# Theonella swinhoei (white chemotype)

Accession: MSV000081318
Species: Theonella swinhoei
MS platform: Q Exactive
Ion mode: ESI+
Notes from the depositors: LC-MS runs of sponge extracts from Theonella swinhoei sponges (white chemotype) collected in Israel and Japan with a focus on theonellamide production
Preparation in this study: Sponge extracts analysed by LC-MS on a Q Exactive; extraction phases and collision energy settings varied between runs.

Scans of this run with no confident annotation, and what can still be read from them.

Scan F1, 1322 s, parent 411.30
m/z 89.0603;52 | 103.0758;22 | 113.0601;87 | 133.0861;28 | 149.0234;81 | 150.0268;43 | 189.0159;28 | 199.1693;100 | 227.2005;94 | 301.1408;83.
Fragments with one fitting formula: 113.0601 C6H9O2+, 103.0758 C5H11O2+, 89.0603 C4H9O2+. No formula scored well. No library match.

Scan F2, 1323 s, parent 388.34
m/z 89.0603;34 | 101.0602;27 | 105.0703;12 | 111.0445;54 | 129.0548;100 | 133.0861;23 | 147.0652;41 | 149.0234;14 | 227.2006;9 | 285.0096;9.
Fragments with one fitting formula: 111.0445 C6H7O2+, 105.0703 C8H9+, 101.0602 C5H9O2+, 89.0603 C4H9O2+. No formula scored well. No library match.

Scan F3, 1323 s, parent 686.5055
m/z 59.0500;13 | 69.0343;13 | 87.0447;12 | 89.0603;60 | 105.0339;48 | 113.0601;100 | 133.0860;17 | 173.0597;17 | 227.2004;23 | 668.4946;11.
Fragments with one fitting formula: 113.0601 C6H9O2+, 89.0603 C4H9O2+, 87.0447 C4H7O2+, 69.0343 C4H5O+, 59.0500 C3H7O+. No formula scored well. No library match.
